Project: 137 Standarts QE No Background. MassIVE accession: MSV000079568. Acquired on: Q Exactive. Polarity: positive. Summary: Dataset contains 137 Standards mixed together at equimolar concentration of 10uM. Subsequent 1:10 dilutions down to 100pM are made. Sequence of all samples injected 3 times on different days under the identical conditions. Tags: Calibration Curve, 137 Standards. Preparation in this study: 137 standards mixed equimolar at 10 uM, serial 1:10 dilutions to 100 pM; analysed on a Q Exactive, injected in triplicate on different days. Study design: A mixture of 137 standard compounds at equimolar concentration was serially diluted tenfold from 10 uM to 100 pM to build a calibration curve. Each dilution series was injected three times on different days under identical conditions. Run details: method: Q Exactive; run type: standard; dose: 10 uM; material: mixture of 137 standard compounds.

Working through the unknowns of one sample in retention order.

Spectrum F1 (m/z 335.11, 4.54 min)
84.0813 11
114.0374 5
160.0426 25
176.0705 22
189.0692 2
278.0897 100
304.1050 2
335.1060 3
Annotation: Fragments with one fitting formula: 84.0813 C5H10N+. Formula: undetermined. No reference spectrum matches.

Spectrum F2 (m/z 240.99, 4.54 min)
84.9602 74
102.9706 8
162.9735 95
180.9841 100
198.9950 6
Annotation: Likely inorganic or metal-containing ion.

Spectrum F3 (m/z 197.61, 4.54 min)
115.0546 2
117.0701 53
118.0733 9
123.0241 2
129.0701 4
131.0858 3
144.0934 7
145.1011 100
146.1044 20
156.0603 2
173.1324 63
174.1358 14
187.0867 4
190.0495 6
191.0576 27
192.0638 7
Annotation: Formula: undetermined. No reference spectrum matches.

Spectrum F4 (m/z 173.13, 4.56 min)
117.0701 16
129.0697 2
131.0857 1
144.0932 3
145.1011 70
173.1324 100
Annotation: Formula: undetermined. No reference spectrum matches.

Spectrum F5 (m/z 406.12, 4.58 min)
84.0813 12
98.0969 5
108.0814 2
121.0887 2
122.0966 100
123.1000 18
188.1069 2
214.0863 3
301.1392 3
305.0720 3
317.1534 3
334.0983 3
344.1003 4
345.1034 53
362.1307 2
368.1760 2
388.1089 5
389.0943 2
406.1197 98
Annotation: Fragments with one fitting formula: 122.0966 C8H12N+, 84.0813 C5H10N+. Formula: undetermined. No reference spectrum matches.

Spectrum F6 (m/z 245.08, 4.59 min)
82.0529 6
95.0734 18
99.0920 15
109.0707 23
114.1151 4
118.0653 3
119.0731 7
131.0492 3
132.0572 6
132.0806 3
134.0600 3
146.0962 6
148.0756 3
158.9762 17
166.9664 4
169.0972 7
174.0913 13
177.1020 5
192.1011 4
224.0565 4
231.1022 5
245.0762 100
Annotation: Fragments with one fitting formula: 99.0920 C5H11N2+. Formula: undetermined. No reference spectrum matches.

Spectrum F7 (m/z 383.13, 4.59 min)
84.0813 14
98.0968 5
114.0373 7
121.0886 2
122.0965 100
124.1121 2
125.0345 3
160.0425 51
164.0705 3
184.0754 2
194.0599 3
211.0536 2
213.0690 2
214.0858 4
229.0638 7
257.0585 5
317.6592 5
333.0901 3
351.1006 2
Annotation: Fragments with one fitting formula: 122.0965 C8H12N+, 98.0968 C6H12N+, 84.0813 C5H10N+. Formula: undetermined. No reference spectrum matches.

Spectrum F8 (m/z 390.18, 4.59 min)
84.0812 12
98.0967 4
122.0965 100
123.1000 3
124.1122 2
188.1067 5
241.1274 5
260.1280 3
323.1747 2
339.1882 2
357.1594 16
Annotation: Fragments with one fitting formula: 122.0965 C8H12N+, 84.0812 C5H10N+. Formula: undetermined. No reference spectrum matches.

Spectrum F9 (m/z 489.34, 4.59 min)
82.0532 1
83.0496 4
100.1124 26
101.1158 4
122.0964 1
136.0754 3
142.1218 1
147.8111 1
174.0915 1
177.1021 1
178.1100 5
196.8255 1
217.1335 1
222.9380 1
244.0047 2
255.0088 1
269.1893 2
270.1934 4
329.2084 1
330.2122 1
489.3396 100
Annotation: Fragments with one fitting formula: 100.1124 C6H14N+, 83.0496 C5H7O+. Formula: undetermined. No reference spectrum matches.

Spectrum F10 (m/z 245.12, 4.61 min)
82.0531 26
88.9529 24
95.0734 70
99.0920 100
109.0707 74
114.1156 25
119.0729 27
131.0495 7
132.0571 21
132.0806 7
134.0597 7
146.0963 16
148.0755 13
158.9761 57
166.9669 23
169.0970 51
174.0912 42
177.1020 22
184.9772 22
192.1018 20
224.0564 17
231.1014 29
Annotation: Formula: undetermined. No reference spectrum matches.

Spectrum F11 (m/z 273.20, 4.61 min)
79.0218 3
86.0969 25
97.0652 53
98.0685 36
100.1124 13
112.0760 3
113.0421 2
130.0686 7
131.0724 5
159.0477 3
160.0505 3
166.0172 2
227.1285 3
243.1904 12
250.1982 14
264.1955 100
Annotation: Fragments with one fitting formula: 100.1124 C6H14N+, 97.0652 C6H9O+, 86.0969 C5H12N+. Often a marker: 86.0969 (leucine or isoleucine immonium); isomers are possible. Formula: undetermined. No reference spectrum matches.

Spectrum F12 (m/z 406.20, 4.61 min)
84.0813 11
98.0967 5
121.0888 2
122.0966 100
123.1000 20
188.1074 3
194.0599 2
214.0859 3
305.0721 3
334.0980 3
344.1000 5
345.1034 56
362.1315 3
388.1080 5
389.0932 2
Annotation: Fragments with one fitting formula: 122.0966 C8H12N+, 98.0967 C6H12N+, 84.0813 C5H10N+. Formula: undetermined. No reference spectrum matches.

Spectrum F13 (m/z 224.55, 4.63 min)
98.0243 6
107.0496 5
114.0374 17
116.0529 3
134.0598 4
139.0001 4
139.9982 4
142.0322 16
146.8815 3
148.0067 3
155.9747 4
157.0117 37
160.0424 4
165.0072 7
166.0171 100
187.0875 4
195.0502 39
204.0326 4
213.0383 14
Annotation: Formula: undetermined. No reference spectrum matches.

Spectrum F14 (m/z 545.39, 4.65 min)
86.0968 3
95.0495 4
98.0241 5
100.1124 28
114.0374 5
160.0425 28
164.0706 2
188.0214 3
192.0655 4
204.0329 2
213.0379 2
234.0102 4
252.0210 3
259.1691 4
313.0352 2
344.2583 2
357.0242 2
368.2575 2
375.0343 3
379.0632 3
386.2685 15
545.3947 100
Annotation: Fragments with one fitting formula: 100.1124 C6H14N+, 98.0241 C4H4NO2+, 95.0495 C6H7O+, 86.0968 C5H12N+. Formula: undetermined. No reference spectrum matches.

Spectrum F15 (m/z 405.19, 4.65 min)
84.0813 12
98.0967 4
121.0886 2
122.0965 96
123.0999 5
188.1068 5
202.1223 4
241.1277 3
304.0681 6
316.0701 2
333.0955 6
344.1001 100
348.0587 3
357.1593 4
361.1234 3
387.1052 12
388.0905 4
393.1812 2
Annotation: Fragments with one fitting formula: 122.0965 C8H12N+, 84.0813 C5H10N+. Formula: undetermined. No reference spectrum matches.

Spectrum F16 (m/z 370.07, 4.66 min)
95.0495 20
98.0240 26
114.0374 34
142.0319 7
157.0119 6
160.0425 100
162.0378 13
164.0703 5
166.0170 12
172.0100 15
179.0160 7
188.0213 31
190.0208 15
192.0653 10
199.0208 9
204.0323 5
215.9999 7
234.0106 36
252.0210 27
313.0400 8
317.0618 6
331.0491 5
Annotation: Fragments with one fitting formula: 98.0240 C4H4NO2+, 95.0495 C6H7O+. Formula: undetermined. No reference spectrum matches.

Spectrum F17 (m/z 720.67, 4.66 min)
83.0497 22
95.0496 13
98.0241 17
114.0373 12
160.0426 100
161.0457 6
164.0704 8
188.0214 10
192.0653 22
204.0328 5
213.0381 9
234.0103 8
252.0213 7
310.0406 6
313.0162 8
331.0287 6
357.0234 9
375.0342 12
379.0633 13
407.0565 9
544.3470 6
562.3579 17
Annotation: Fragments with one fitting formula: 98.0241 C4H4NO2+, 95.0496 C6H7O+, 83.0497 C5H7O+. Formula: undetermined. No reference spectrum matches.

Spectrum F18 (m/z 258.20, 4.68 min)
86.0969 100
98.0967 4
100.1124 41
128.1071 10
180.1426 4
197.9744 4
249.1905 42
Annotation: Fragments with one fitting formula: 100.1124 C6H14N+, 86.0969 C5H12N+. Often a marker: 86.0969 (leucine or isoleucine immonium); isomers are possible. Formula: undetermined. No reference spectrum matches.

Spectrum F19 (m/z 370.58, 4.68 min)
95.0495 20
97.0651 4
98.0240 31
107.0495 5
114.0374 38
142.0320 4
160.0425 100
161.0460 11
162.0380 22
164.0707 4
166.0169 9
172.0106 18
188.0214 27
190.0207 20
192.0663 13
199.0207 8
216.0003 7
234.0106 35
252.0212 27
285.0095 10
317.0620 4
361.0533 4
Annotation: Fragments with one fitting formula: 98.0240 C4H4NO2+, 95.0495 C6H7O+. Formula: undetermined. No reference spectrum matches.

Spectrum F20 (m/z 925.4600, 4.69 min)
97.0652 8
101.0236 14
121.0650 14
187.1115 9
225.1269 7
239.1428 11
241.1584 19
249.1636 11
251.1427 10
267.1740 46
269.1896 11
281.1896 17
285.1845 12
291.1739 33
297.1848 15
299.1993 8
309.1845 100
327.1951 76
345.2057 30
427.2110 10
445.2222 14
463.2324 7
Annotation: Fragments with one fitting formula: 101.0236 C4H5O3+, 97.0652 C6H9O+. Formula: undetermined. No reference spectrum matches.

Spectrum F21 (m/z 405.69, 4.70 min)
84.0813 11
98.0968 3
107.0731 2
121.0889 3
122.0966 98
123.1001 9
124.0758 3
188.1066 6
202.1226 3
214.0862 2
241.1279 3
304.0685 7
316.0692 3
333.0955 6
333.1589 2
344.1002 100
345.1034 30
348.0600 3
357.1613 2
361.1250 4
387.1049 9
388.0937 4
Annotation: Fragments with one fitting formula: 122.0966 C8H12N+, 84.0813 C5H10N+. Formula: undetermined. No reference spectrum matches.

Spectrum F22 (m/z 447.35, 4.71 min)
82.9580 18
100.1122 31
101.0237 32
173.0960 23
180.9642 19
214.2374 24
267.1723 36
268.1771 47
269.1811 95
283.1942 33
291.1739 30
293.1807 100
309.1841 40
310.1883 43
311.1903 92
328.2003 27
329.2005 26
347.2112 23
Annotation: Fragments with one fitting formula: 101.0237 C4H5O3+, 100.1122 C6H14N+. Formula: undetermined. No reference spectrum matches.
